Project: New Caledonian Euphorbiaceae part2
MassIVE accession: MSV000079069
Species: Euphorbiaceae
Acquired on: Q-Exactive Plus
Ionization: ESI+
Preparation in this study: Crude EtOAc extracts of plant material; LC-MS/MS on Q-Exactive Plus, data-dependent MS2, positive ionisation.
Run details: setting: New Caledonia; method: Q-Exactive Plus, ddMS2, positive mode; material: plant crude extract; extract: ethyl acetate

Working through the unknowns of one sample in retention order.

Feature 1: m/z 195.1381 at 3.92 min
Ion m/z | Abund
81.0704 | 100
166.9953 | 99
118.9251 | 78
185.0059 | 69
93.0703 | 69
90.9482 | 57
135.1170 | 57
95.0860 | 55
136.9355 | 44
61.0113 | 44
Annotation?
Small ions: 95.0860 C7H11+, 93.0703 C7H9+, 81.0704 C6H9+. No confident formula. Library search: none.

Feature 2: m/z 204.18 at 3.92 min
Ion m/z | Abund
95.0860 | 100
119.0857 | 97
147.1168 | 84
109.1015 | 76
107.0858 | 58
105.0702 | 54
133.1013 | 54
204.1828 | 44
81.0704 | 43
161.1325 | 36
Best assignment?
No confident formula. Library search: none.

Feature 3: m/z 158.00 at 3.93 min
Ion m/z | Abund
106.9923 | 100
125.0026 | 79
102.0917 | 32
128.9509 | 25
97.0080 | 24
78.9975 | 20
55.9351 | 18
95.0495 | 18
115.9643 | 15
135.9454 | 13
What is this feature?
Likely inorganic or metal-containing ion. This scan alone may not settle the call.

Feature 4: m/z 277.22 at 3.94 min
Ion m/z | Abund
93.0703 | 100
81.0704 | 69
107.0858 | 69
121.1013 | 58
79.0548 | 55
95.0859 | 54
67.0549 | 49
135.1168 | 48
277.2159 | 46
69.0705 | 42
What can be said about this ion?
Small ions: 69.0705 C5H9+, 67.0549 C5H7+. No confident formula. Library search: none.

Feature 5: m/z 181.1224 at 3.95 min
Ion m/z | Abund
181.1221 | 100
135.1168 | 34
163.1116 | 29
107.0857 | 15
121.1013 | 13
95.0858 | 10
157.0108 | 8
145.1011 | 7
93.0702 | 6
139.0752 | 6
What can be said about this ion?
Small ions: 107.0857 C8H11+, 95.0858 C7H11+, 93.0702 C7H9+. No confident formula. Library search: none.

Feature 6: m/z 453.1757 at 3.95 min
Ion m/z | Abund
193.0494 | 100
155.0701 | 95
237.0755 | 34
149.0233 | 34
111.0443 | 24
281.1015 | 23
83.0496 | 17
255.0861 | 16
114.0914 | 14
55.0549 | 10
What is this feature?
Small ions: 114.0914 C6H12NO+, 111.0443 C6H7O2+, 83.0496 C5H7O+, 55.0549 C4H7+. No confident formula. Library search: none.

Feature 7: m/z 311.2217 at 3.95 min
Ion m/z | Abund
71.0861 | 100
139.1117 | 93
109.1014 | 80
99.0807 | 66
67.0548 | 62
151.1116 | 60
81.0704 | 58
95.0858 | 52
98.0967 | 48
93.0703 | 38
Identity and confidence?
Small ions: 109.1014 C8H13+, 99.0807 C6H11O+, 98.0967 C6H12N+, 95.0858 C7H11+, 93.0703 C7H9+, 81.0704 C6H9+, 71.0861 C5H11+, 67.0548 C5H7+. No confident formula. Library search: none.

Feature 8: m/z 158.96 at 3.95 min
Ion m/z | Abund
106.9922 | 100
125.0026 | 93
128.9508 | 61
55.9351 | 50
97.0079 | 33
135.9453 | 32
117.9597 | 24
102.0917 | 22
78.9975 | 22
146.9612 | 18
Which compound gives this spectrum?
Likely calcium adduct ion: CaC4H2NO2Na+.

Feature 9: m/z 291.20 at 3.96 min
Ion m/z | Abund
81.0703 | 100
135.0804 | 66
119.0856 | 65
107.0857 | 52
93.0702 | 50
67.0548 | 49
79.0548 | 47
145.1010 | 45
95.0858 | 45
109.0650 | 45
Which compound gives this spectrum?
Small ions: 81.0703 C6H9+, 79.0548 C6H7+, 67.0548 C5H7+. No confident formula. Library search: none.

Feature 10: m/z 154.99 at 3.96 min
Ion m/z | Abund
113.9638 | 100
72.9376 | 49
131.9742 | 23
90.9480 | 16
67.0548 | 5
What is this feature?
Likely inorganic or metal-containing ion.

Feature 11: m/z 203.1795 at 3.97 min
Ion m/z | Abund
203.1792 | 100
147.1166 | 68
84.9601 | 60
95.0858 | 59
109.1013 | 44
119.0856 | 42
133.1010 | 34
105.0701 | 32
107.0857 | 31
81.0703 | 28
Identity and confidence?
Small ions: 119.0856 C9H11+, 109.1013 C8H13+, 107.0857 C8H11+, 105.0701 C8H9+, 95.0858 C7H11+, 81.0703 C6H9+. No confident formula. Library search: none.

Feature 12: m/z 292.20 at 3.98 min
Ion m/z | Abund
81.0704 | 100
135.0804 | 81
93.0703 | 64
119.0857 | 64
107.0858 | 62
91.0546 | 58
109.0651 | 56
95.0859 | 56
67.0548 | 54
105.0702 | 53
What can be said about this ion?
Small ions: 135.0804 C9H11O+, 109.0651 C7H9O+, 107.0858 C8H11+, 95.0859 C7H11+, 93.0703 C7H9+, 91.0546 C7H7+, 81.0704 C6H9+, 67.0548 C5H7+. Possible markers: 91.0546 (benzyl or tropylium). No confident formula. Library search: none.

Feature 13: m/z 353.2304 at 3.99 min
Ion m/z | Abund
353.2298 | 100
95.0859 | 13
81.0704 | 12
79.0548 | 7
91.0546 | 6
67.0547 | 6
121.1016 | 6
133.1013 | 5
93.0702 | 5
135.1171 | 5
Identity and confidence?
Small ions: 95.0859 C7H11+, 93.0702 C7H9+, 91.0546 C7H7+, 81.0704 C6H9+, 79.0548 C6H7+, 67.0547 C5H7+. Possible markers: 91.0546 (benzyl or tropylium). No confident formula. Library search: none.

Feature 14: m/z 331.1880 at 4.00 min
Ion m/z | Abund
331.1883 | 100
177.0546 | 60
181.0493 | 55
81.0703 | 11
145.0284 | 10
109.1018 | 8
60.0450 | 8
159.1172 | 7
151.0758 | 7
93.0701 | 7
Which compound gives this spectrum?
Small ions: 159.1172 C12H15+, 109.1018 C8H13+, 93.0701 C7H9+, 81.0703 C6H9+, 60.0450 C2H6NO+. No confident formula. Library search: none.

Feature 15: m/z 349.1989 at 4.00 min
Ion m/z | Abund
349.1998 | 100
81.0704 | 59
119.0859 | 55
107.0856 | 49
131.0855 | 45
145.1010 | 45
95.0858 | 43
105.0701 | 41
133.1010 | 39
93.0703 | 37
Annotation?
Small ions: 145.1010 C11H13+, 131.0855 C10H11+, 119.0859 C9H11+, 107.0856 C8H11+, 105.0701 C8H9+, 95.0858 C7H11+, 93.0703 C7H9+, 81.0704 C6H9+. No confident formula. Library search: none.

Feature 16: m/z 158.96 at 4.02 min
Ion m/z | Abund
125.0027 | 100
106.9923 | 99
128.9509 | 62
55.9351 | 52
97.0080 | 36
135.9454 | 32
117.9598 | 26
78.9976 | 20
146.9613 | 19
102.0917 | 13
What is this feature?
Likely calcium adduct ion: CaC4H2NO2Na+.

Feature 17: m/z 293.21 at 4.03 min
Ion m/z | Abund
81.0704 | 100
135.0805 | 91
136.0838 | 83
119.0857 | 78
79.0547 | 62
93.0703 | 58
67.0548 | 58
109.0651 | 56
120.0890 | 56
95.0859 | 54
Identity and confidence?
Small ions: 135.0805 C9H11O+, 119.0857 C9H11+, 109.0651 C7H9O+, 95.0859 C7H11+, 93.0703 C7H9+, 81.0704 C6H9+, 79.0547 C6H7+, 67.0548 C5H7+. No confident formula. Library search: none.

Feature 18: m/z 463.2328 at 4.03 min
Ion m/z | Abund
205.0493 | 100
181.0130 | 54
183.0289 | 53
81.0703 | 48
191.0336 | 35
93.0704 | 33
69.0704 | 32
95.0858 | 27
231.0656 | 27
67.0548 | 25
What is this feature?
Small ions: 95.0858 C7H11+, 93.0704 C7H9+, 81.0703 C6H9+, 69.0704 C5H9+, 67.0548 C5H7+. No confident formula. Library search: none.

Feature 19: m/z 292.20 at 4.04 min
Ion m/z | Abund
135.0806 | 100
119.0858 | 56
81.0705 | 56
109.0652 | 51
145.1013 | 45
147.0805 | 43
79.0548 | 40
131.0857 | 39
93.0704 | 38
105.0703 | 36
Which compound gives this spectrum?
Best ion formula, uncertain: C18H27O3+. The selected precursor is its M+1 isotope peak.

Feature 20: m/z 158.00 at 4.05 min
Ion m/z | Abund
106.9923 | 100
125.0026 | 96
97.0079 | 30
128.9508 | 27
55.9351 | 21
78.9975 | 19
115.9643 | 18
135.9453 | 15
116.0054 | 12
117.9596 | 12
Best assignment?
Likely inorganic or metal-containing ion. This scan alone may not settle the call.

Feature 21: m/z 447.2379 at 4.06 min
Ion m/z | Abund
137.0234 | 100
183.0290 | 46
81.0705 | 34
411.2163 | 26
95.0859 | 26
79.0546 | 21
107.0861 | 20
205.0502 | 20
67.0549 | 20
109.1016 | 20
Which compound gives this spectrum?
Small ions: 109.1016 C8H13+, 107.0861 C8H11+, 95.0859 C7H11+, 81.0705 C6H9+, 79.0546 C6H7+, 67.0549 C5H7+. No confident formula. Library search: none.

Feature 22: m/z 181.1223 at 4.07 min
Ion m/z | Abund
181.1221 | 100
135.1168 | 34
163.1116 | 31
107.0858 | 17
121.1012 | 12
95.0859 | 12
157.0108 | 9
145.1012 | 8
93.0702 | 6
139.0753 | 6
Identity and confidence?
Small ions: 107.0858 C8H11+, 95.0859 C7H11+, 93.0702 C7H9+. No confident formula. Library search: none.

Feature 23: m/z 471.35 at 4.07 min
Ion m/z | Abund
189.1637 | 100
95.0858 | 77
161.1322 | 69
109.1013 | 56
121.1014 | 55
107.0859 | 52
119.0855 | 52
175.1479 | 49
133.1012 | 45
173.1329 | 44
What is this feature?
Small ions: 173.1329 C13H17+, 161.1322 C12H17+, 119.0855 C9H11+, 109.1013 C8H13+, 107.0859 C8H11+, 95.0858 C7H11+. No confident formula. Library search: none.

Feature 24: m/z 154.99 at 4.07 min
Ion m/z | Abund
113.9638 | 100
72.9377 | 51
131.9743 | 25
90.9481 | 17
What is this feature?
Likely inorganic or metal-containing ion.

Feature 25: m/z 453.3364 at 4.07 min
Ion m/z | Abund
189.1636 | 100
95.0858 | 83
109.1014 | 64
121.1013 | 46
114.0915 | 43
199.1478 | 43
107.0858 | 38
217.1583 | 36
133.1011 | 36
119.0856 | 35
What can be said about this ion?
Small ions: 119.0856 C9H11+, 114.0915 C6H12NO+, 109.1014 C8H13+, 107.0858 C8H11+, 95.0858 C7H11+. No confident formula. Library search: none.

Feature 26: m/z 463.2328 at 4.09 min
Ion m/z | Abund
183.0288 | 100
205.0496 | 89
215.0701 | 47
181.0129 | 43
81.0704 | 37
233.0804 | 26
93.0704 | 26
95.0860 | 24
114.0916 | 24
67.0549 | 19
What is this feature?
Small ions: 114.0916 C6H12NO+, 95.0860 C7H11+, 93.0704 C7H9+, 81.0704 C6H9+, 67.0549 C5H7+. No confident formula. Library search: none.

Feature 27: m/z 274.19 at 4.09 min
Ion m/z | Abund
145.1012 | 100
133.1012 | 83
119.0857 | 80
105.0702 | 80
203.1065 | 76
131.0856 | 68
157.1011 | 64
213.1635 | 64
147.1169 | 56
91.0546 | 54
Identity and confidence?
Small ions: 157.1011 C12H13+, 145.1012 C11H13+, 131.0856 C10H11+, 119.0857 C9H11+, 105.0702 C8H9+, 91.0546 C7H7+. Possible markers: 91.0546 (benzyl or tropylium). No confident formula. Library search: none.

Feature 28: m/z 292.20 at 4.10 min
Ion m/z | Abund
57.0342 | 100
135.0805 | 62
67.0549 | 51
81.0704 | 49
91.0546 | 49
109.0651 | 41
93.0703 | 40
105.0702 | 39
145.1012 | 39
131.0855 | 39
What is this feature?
Best ion formula, uncertain: C18H27O3+. The selected precursor is its M+1 isotope peak.

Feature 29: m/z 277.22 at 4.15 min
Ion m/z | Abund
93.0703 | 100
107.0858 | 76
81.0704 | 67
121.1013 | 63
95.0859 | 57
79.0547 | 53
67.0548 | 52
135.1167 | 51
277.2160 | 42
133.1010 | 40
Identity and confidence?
Small ions: 67.0548 C5H7+. No confident formula. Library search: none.

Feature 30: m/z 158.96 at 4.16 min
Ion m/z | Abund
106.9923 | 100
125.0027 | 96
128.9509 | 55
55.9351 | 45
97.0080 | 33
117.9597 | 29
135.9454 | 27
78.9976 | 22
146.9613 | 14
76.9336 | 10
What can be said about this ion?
Likely calcium adduct ion: CaC4H2NO2Na+.

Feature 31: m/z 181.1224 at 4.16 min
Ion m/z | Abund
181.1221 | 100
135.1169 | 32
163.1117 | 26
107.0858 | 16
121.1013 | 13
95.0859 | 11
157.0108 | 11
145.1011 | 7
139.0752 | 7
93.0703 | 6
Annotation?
Small ions: 107.0858 C8H11+, 95.0859 C7H11+, 93.0703 C7H9+. No confident formula. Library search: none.

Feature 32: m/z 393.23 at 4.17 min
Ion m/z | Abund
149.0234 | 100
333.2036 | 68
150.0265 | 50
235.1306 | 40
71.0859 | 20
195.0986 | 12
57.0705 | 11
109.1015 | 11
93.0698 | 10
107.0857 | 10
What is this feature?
Small ions: 109.1015 C8H13+, 107.0857 C8H11+, 93.0698 C7H9+, 71.0859 C5H11+, 57.0705 C4H9+. No confident formula. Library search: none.

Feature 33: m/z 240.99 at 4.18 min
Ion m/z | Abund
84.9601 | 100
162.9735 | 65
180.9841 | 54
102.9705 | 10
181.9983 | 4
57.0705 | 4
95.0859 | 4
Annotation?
Likely inorganic or metal-containing ion.

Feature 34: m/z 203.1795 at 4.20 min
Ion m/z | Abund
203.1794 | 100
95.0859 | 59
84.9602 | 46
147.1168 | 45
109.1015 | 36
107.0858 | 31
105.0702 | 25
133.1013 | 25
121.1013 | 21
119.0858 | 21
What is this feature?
Small ions: 119.0858 C9H11+, 109.1015 C8H13+, 107.0858 C8H11+, 105.0702 C8H9+, 95.0859 C7H11+. No confident formula. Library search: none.
